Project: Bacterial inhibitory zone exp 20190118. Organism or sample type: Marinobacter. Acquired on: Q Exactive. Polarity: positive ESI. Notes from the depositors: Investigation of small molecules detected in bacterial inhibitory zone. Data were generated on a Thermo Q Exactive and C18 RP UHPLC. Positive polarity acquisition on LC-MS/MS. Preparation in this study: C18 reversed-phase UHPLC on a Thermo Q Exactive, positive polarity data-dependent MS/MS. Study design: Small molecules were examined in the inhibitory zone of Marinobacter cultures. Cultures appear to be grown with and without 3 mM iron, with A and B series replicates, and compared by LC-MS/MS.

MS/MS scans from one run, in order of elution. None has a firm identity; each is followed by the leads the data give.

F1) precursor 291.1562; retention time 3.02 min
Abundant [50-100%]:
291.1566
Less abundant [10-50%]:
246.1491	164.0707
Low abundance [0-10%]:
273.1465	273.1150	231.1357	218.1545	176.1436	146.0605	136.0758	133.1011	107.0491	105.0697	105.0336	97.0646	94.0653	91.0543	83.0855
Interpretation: Tentative composition C15H24NaO4+. A better scan would help confirm this.

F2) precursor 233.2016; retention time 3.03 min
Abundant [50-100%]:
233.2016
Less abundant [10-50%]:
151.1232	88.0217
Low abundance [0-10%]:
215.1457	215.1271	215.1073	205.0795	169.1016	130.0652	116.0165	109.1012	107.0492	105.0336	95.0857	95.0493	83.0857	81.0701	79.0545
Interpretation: Small ions: 151.1232 C9H15N2+, 109.1012 C8H13+, 95.0857 C7H11+, 83.0857 C6H11+, 81.0701 C6H9+, 79.0545 C6H7+.

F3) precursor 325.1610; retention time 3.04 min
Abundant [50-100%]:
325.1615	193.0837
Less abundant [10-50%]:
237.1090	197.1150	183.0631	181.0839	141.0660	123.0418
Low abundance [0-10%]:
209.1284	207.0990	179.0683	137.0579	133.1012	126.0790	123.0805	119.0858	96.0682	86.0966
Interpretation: Small ions: 133.1012 C10H13+, 119.0858 C9H11+, 86.0966 C5H12N+.

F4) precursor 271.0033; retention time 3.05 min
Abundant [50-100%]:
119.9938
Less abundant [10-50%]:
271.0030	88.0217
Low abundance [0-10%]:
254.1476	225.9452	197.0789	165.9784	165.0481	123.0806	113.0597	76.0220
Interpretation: Likely formula C10H10N2OS3 ([M+H]+, ion C10H11N2OS3+). Likely class: Benzothiazoles.
Peak formulas, by exact mass: 88.0217 = C3H6NS+; 119.9938 = C3H6NS2+; 271.0030 = precursor

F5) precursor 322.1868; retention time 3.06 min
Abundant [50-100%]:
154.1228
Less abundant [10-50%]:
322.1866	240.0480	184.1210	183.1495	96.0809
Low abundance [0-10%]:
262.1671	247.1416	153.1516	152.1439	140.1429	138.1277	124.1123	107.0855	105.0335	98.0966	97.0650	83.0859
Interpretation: Tentative composition C14H28NO7+. This spectrum alone may not be enough to confirm it.
Peak formulas, by exact mass: 105.0335 = C7H5O+; 154.1228 = C9H16NO+; 322.1866 = precursor

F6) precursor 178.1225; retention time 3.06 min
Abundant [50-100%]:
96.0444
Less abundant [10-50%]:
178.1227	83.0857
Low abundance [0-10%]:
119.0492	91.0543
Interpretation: Likely formula C11H15NO ([M+H]+, ion C11H16NO+).
Peak formulas, by exact mass: 83.0857 = C6H11+ (loss of C5H5NO); 96.0444 = C5H6NO+ (loss of C6H10); 119.0492 = C8H7O+ (loss of C3H9N); 178.1227 = precursor

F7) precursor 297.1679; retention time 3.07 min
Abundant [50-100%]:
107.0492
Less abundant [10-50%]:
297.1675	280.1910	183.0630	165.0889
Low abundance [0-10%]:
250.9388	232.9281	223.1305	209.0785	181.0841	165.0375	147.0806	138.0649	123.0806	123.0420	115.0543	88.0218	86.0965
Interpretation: Small ions: 107.0492 C7H7O+, 86.0965 C5H12N+.

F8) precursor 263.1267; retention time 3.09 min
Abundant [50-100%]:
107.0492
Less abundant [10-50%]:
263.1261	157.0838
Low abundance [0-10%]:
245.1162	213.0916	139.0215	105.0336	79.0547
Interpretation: Tentative composition C15H19O4+.
Peak formulas, by exact mass: 107.0492 = C7H7O+; 263.1261 = precursor
